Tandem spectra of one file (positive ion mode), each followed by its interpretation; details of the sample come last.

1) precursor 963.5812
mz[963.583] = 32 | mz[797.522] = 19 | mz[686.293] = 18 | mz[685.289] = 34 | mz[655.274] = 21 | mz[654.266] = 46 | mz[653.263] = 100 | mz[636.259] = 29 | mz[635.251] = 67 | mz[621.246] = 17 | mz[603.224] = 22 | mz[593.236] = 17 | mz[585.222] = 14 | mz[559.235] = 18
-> Formula: undetermined. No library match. RT = 377 s

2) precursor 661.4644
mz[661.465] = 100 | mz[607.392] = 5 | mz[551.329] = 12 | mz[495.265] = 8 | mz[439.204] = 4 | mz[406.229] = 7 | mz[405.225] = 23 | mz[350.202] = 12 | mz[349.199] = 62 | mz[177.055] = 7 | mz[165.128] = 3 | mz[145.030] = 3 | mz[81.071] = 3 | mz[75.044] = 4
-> Tentative composition C37H66NaO8+. RT = 377 s.
Peak assignments: 75.044 C3H7O2+; 81.071 C6H9+; 165.128 C11H17O+; 177.055 C10H9O3+; 405.225 C21H34NaO6+; 661.465 precursor
Chance of each structure for C37H66O8 [M+Na]+: CCCCCCCCCCCCCCCC(=O)OCC(O)COC(=O)CC=CCC1C(O)CC(O)C1C=CC(O)CCCCC 0.24; CCCCCC(O)C=CC1C(O)CC(O)C1CC=CCC(=O)OCC(O)COC(=O)CCCCCCCCCCCCC(C)C 0.13; other 0.63

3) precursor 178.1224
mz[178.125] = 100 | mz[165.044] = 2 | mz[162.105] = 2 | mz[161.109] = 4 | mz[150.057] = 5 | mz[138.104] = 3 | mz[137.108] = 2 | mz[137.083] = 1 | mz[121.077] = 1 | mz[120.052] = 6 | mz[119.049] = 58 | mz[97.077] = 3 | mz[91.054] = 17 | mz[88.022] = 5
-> Precursor loses C3H9N to 119.049. Ranked ion formulas (unconfirmed): C11H16NO+ (score 0.68, explains 48%). Top candidate: [M+H]+ of C11H15NO. If C11H16NO+: peaks explained: 119.049 C8H7O+, 91.054 C7H7+. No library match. RT = 378 s

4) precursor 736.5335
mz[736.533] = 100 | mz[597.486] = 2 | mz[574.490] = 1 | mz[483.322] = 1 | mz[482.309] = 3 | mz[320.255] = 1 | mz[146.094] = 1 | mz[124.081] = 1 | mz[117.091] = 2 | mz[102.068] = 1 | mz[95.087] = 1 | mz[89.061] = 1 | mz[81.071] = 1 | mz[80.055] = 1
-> Ion C40H75NNaO9+, likely [M+Na]+ of C40H75NO9; structure open. This scan alone may not settle the call. RT = 379 s.
Peak assignments: 81.071 C6H9+; 95.087 C7H11+; 117.091 C6H13O2+; 146.094 C8H13NNa+; 320.255 C18H35NNaO2+; 483.322 C26H45NO7+•; 736.533 precursor

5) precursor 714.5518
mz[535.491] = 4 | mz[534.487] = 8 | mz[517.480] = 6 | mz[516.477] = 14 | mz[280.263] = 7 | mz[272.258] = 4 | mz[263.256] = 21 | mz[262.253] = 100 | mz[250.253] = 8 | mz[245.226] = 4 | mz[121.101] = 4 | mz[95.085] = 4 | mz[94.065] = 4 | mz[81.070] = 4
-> Tentatively the lipid HexCer 34:2;O3 (C40H75NO9, [M+H]+). RT = 379 s.
Peak assignments: 94.065 C6H8N+; 245.226 C18H29+; 250.253 C17H32N+; 262.253 C18H32N+; 272.258 C16H34NO2+; 280.263 C18H34NO+; 516.477 C34H62NO2+; 534.487 C34H64NO3+

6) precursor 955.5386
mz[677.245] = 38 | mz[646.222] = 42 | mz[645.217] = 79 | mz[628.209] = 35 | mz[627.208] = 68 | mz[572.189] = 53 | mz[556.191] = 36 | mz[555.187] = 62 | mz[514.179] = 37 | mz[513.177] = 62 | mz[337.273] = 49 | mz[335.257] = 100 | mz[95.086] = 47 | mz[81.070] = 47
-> Low-mass fragments fit 95.086 C7H11+, 81.070 C6H9+. Formula: undetermined. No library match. RT = 379 s

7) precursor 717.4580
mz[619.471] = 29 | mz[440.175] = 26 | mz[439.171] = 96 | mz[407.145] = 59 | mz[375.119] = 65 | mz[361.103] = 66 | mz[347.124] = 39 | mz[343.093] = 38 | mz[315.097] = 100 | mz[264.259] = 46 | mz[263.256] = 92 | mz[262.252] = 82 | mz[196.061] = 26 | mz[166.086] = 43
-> Formula: undetermined. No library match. RT = 379 s

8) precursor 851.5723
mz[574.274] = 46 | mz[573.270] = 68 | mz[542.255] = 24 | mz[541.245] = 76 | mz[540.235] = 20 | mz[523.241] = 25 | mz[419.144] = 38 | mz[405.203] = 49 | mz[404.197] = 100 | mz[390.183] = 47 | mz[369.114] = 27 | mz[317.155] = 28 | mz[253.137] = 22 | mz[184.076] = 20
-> Formula: undetermined. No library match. RT = 380 s

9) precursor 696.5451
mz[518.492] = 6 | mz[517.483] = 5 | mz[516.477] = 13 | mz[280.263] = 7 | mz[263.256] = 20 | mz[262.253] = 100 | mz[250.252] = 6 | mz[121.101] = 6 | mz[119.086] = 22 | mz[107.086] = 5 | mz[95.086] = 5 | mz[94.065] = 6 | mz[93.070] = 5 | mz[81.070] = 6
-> Tentatively the lipid HexCer 34:3;O2 (C40H73NO8, [M+H]+). RT = 380 s.
Peak assignments: 81.070 C6H9+; 93.070 C7H9+; 94.065 C6H8N+; 95.086 C7H11+; 107.086 C8H11+; 119.086 C9H11+; 250.252 C17H32N+; 262.253 C18H32N+; 280.263 C18H34NO+; 516.477 C34H62NO2+; 518.492 C34H64NO2+

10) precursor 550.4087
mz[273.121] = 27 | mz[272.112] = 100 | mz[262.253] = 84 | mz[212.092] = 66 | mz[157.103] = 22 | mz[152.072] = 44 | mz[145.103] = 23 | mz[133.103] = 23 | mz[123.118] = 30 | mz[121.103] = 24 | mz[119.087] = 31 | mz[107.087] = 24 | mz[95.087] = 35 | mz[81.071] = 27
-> Low-mass fragments fit 95.087 C7H11+, 81.071 C6H9+. Formula: undetermined. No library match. RT = 380 s

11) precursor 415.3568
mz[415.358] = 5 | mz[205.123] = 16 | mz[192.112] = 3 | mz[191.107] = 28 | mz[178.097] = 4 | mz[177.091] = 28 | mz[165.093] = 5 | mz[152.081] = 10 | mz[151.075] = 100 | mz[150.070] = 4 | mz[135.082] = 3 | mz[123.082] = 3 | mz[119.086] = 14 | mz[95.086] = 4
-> Tentative composition C28H47O2+. Class: Prenol lipids. RT = 381 s.
Peak assignments: 95.086 C7H11+; 119.086 C9H11+; 151.075 C9H11O2+; 177.091 C11H13O2+; 191.107 C12H15O2+; 205.123 C13H17O2+; 415.358 precursor
Chance of each structure for C28H46O2 [M+H]+: CC(C)=CCCC(C)CCCC(C)CCCC1(C)CCc2cc(O)c(C)c(C)c2O1 0.28; CC(C)=CCCC(C)CCCC(C)CCCC1(C)CCc2c(C)c(O)cc(C)c2O1 0.13; other 0.59

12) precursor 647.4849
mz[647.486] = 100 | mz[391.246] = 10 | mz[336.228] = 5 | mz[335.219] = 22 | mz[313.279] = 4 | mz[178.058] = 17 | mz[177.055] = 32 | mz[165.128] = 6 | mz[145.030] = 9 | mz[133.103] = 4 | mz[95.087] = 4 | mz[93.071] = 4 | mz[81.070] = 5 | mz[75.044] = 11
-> Ion C37H68NaO7+, likely [M+Na]+ of C37H68O7; structure open. Class: Glycerolipids. This scan alone may not settle the call. RT = 381 s.
Peak assignments: 75.044 C3H7O2+; 81.070 C6H9+; 93.071 C7H9+; 95.087 C7H11+; 165.128 C11H17O+; 177.055 C10H9O3+; 335.219 C18H32NaO4+; 391.246 C21H36NaO5+; 647.486 precursor

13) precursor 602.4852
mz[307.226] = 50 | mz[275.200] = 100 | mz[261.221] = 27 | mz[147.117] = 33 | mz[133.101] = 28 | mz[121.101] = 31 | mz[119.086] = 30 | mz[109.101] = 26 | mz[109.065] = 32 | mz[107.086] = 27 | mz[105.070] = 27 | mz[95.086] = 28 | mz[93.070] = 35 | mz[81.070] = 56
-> Low-mass fragments fit 147.117 C11H15+, 133.101 C10H13+, 119.086 C9H11+, 109.101 C8H13+, 107.086 C8H11+, 105.070 C8H9+, 95.086 C7H11+, 93.070 C7H9+, 81.070 C6H9+. Formula: undetermined. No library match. RT = 381 s

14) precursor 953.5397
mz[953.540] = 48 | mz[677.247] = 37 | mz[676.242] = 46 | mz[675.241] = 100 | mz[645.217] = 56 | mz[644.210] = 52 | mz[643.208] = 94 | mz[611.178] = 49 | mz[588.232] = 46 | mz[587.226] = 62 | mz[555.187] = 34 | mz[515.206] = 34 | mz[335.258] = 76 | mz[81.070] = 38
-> Tentative composition C56H74N4NaO8+. This ion alone may not settle the call. RT = 382 s.
Peak assignments: 81.070 C6H9+; 611.178 C35H28N2NaO7+; 643.208 C36H32N2NaO8+; 644.210 C36H33N2NaO8+•; 645.217 C36H34N2NaO8+; 953.540 precursor

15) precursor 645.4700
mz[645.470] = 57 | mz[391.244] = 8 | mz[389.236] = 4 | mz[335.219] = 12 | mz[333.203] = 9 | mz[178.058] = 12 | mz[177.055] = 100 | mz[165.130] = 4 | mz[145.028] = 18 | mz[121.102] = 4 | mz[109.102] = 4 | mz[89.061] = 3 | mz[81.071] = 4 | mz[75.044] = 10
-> Tentative composition C39H65O7+. This scan alone may not settle the call. RT = 382 s.
Peak assignments: 75.044 C3H7O2+; 81.071 C6H9+; 145.028 C9H5O2+; 177.055 C10H9O3+; 645.470 precursor
Chance of each structure: COc1cc(C=CC(=O)OCCCCCCCCCCCCCCCCCCCCCCCCCC(=O)OCC(O)CO)ccc1O as [M+H-H2O]+ 0.20; COc1cc(C=CC(=O)OCC2COC(=O)CCCCCCCCCCCCCCCCCCCCCCCCCO2)ccc1O as [M+H]+ (in silico) 0.08; other 0.72

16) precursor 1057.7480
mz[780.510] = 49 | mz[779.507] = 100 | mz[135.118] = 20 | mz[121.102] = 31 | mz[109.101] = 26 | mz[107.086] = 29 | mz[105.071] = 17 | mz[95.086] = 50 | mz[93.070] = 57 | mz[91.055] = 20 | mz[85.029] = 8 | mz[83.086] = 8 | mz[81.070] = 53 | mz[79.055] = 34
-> Low-mass fragments fit 109.101 C8H13+, 107.086 C8H11+, 105.071 C8H9+, 95.086 C7H11+, 93.070 C7H9+, 91.055 C7H7+, 85.029 C4H5O2+, 83.086 C6H11+, 81.070 C6H9+, 79.055 C6H7+. Formula: undetermined. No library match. RT = 384 s

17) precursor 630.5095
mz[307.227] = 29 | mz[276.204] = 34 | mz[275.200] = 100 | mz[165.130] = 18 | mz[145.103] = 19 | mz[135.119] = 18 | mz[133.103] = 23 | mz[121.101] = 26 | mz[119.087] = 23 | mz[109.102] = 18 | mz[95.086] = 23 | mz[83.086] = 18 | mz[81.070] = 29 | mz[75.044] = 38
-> Ion C39H68NO5+, likely [M+NH4]+ of C39H64O5; structure open. RT = 385 s

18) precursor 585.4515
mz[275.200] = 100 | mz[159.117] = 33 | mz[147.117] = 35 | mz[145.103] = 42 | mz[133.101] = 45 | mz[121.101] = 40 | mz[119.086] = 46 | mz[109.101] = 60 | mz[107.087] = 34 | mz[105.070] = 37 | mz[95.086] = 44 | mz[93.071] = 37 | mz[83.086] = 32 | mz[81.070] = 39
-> Tentative composition C37H61O5+. RT = 386 s.
Peak assignments: 81.070 C6H9+; 83.086 C6H11+; 93.071 C7H9+; 95.086 C7H11+; 105.070 C8H9+; 109.101 C8H13+; 119.086 C9H11+; 133.101 C10H13+; 147.117 C11H15+; 159.117 C12H15+; 275.200 C18H27O2+

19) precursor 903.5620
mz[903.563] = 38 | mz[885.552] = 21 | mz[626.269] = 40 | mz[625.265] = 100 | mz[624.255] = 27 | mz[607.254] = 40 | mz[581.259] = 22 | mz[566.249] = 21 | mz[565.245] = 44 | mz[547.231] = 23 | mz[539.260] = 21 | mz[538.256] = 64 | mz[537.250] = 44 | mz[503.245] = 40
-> Tentative composition C55H75N4O7+. This scan alone may not settle the call. RT = 386 s.
Peak assignments: 537.250 C32H33N4O4+; 565.245 C33H33N4O5+; 607.254 C35H35N4O6+; 624.255 C35H36N4O7+•; 625.265 C35H37N4O7+; 885.552 C55H73N4O6+; 903.563 precursor

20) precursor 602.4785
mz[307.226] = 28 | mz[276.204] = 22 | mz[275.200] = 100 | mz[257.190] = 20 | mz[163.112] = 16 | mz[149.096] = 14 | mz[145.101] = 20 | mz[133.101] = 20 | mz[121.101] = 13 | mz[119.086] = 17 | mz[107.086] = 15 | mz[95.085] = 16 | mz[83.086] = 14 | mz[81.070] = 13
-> Tentative composition C37H64NO5+. RT = 387 s.
Peak assignments: 81.070 C6H9+; 83.086 C6H11+; 95.085 C7H11+; 107.086 C8H11+; 119.086 C9H11+; 133.101 C10H13+; 145.101 C11H13+; 149.096 C10H13O+; 163.112 C11H15O+; 257.190 C18H25O+; 275.200 C18H27O2+; 307.226 C19H31O3+

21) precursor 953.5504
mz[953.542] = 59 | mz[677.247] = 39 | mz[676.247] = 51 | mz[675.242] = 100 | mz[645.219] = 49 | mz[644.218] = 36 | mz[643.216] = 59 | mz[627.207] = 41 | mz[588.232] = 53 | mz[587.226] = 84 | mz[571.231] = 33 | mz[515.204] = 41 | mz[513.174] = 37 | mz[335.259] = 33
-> Formula: undetermined. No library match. RT = 388 s

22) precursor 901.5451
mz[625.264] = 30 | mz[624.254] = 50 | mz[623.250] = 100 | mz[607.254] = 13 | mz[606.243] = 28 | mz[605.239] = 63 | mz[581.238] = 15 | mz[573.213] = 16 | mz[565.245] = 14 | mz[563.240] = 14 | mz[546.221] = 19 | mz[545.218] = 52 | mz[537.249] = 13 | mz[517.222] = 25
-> Ion C55H73N4O7+, likely [M+H]+ of C55H72N4O7; structure open. Class: Tetrapyrroles and derivatives. RT = 388 s.
Peak assignments: 537.249 C32H33N4O4+; 545.218 C33H29N4O4+; 563.240 C36H35O6+; 565.245 C33H33N4O5+; 573.213 C34H29N4O5+; 581.238 C33H33N4O6+; 605.239 C35H33N4O6+; 607.254 C35H35N4O6+; 623.250 C35H35N4O7+; 625.264 C35H37N4O7+
Chance of each structure for C55H72N4O7 [M+H]+: C=Cc1c(C)c2cc3nc(c4c5[nH]c(cc6nc(cc1[nH]2)C(C=O)=C6CC)c(C)c5C(=O)C4(O)C(=O)OC)C(CCC(=O)OCC=C(C)CCCC(C)CCCC(C)CCCC(C)C)C3C 0.25; other 0.75

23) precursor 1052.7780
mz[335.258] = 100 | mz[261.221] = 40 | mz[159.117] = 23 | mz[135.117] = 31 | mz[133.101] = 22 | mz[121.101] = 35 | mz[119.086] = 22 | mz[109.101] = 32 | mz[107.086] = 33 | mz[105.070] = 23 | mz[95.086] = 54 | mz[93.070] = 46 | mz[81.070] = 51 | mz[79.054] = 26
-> Low-mass fragments fit 159.117 C12H15+, 135.117 C10H15+, 133.101 C10H13+, 119.086 C9H11+, 109.101 C8H13+, 107.086 C8H11+, 105.070 C8H9+, 95.086 C7H11+, 93.070 C7H9+, 81.070 C6H9+, 79.054 C6H7+. Formula: undetermined. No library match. RT = 389 s

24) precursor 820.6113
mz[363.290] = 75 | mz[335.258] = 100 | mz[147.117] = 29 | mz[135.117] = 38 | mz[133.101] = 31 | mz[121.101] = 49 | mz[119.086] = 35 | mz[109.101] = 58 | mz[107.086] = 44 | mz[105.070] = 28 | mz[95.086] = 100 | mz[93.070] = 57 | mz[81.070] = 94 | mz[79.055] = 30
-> Low-mass fragments fit 147.117 C11H15+, 135.117 C10H15+, 133.101 C10H13+, 119.086 C9H11+, 109.101 C8H13+, 107.086 C8H11+, 105.070 C8H9+, 95.086 C7H11+, 93.070 C7H9+, 81.070 C6H9+, 79.055 C6H7+. Formula: undetermined. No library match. RT = 389 s

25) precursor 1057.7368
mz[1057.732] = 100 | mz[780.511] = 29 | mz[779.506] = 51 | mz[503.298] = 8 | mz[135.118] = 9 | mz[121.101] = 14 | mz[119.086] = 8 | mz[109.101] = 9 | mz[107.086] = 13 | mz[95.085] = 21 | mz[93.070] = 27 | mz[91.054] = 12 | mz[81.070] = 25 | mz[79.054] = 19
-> Low-mass fragments fit 119.086 C9H11+, 109.101 C8H13+, 107.086 C8H11+, 95.085 C7H11+, 93.070 C7H9+, 91.054 C7H7+, 81.070 C6H9+, 79.054 C6H7+. Formula: undetermined. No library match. RT = 390 s

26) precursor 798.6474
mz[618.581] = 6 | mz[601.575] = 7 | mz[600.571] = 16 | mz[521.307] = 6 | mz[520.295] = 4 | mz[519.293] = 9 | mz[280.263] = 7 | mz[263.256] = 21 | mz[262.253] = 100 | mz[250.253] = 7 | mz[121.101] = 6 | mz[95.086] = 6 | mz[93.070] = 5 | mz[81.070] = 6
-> Tentatively the lipid HexCer 40:2;O3 (C46H87NO9, [M+H]+). RT = 392 s.
Peak assignments: 81.070 C6H9+; 93.070 C7H9+; 95.086 C7H11+; 250.253 C17H32N+; 262.253 C18H32N+; 280.263 C18H34NO+; 600.571 C40H74NO2+; 618.581 C40H76NO3+

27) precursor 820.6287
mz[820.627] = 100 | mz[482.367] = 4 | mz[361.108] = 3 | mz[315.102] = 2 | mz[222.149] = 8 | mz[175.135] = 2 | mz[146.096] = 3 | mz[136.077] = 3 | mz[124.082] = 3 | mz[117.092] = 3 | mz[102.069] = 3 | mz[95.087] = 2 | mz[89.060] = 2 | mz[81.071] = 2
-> Probably HexCer 40:2;O3, C46H87NO9, as [M+Na]+. This ion alone may not settle the call. RT = 392 s.
Peak assignments: 81.071 C6H9+; 95.087 C7H11+; 146.096 C10H12N+; 175.135 C12H17N+•; 222.149 C13H20NO2+; 482.367 C24H52NO8+; 820.627 precursor

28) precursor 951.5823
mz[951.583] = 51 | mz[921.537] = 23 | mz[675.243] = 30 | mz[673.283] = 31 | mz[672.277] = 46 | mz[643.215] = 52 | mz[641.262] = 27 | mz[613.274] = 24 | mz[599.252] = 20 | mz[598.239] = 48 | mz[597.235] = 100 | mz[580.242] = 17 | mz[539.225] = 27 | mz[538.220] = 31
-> Formula: undetermined. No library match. RT = 392 s

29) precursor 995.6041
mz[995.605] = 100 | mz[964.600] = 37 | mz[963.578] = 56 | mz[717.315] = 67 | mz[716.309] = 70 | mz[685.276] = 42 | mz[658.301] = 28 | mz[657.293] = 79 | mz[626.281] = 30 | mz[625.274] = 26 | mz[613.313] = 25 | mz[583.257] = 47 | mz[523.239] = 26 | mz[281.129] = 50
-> Precursor loses CH4O to 963.578. Formula: undetermined. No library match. RT = 393 s

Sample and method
Organism: Zea mays with Bacillus subtilis
MS platform: Q-Exactive
Preparation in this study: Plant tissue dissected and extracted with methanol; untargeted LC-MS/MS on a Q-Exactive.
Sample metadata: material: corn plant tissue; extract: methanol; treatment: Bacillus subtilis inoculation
Study: Corn-Bacillus Interaction V
